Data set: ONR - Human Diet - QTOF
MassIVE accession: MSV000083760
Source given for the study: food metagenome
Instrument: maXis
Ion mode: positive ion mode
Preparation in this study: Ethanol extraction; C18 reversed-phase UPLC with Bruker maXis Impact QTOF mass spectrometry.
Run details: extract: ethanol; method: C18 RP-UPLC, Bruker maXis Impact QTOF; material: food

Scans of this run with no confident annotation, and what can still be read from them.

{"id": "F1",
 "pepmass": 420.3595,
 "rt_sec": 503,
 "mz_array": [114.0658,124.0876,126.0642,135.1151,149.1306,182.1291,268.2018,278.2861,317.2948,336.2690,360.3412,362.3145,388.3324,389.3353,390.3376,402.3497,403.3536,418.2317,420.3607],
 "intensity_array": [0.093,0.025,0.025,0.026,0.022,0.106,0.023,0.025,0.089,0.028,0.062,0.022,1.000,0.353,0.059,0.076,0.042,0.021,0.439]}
Ion formula probably C25H46N3O2+.
Peaks: m/z 420.3607 C25H46N3O2+ precursor; m/z 388.3324 C24H42N3O+; m/z 317.2948 C21H37N2+; m/z 182.1291 C9H16N3O+; m/z 114.0658 C4H8N3O+

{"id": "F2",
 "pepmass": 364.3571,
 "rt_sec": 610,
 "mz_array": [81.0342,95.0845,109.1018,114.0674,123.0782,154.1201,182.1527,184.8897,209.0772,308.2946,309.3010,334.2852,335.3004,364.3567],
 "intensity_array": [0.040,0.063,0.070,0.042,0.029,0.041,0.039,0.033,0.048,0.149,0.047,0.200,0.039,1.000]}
Ion formula probably C24H46NO+.

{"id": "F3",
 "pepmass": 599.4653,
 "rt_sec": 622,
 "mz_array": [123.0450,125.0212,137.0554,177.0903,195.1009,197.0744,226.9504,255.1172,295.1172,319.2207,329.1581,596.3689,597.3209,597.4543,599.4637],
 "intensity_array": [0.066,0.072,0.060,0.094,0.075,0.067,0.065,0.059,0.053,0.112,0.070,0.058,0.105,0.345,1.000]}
Ion formula probably C36H64NaO5+. This scan alone may not settle the call.

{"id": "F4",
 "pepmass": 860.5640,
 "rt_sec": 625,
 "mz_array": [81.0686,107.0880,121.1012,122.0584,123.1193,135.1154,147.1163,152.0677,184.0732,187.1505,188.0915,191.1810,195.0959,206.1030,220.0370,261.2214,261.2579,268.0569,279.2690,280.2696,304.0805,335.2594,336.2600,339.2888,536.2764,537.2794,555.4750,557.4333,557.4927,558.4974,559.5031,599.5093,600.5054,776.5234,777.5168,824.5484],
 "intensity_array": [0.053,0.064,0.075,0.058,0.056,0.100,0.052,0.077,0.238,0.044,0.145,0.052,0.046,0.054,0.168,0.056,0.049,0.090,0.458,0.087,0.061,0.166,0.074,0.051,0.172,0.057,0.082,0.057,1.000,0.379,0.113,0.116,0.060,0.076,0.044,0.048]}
Ion formula probably C45H83NO12P+.
Peaks: m/z 776.5234 C44H75NO8P+; m/z 557.4927 C37H65O3+; m/z 557.4333 C32H62O5P+; m/z 555.4750 C37H63O3+; m/z 339.2888 C21H39O3+; m/z 335.2594 C24H33N+•; m/z 304.0805 C15H14NO6+; m/z 268.0569 C8H15NO7P+; m/z 261.2579 C19H33+; m/z 261.2214 C18H29O+; m/z 220.0370 C7H11NO5P+; m/z 188.0915 C8H14NO4+; m/z 184.0732 C5H15NO4P+; m/z 147.1163 C11H15+; m/z 121.1012 C9H13+
Possible structures for C45H82NO12P [M+H]+ (probability): CCC=CCC=CCC=CCCCCCCCC(=O)OC(COC=CCCCCCCCCCCCCCC)COP(=O)(O)OCCNCC1(O)OCC(O)C(O)C1O (in silico) 0.20; other 0.80

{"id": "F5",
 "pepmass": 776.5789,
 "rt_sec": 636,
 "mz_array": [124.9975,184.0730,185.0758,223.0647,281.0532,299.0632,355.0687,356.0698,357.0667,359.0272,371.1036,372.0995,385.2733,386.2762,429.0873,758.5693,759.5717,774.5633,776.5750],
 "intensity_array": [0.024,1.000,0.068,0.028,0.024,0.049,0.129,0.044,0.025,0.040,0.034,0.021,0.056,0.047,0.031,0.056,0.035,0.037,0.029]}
Probably PC 34:1;O, C42H82NO9P, as [M+H]+.
Peaks: m/z 776.5750 C42H83NO9P+ precursor; m/z 758.5693 C42H81NO8P+; m/z 385.2733 C25H37O3+; m/z 184.0730 C5H15NO4P+

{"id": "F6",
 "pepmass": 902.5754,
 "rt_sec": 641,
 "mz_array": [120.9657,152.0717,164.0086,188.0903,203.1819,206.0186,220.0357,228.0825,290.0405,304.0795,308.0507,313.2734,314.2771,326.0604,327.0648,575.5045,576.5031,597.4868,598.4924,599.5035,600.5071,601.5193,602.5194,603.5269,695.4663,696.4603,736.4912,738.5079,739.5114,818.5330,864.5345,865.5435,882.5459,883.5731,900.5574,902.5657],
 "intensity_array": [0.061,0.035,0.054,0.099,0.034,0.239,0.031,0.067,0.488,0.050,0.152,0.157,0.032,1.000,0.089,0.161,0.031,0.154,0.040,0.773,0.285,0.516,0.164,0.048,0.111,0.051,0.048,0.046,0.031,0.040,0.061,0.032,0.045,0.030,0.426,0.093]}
Probably PI 38:5, C47H81O13P, as [M+NH4]+.
Peaks: m/z 902.5657 C47H85NO13P+ precursor; m/z 818.5330 C46H77NO9P+; m/z 738.5079 C41H73NO8P+; m/z 736.4912 C41H71NO8P+; m/z 696.4603 C38H67NO8P+; m/z 601.5193 C39H69O4+; m/z 599.5035 C39H67O4+; m/z 597.4868 C39H65O4+; m/z 313.2734 C19H37O3+; m/z 304.0795 C8H19NO9P+

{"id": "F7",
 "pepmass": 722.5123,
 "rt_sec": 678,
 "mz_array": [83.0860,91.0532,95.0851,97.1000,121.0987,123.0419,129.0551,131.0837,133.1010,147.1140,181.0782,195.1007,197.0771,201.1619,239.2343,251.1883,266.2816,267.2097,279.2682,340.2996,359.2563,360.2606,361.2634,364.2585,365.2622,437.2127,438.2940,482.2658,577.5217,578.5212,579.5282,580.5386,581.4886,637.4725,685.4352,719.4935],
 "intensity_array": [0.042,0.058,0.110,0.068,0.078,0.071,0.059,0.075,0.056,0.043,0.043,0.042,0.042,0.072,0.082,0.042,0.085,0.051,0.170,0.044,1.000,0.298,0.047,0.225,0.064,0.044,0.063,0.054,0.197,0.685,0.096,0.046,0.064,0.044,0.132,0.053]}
Likely formula C41H72NO7P ([M+H]+, ion C41H73NO7P+). Likely class: Glycerophospholipids.
Peaks: m/z 577.5217 C40H67NO+•; m/z 482.2658 C25H41NO6P+; m/z 359.2563 C23H35O3+; m/z 340.2996 C24H38N+; m/z 279.2682 C19H35O+; m/z 267.2097 C20H27+; m/z 195.1007 C11H15O3+; m/z 133.1010 C10H13+; m/z 129.0551 C6H9O3+; m/z 95.0851 C7H11+; m/z 91.0532 C7H7+; m/z 83.0860 C6H11+
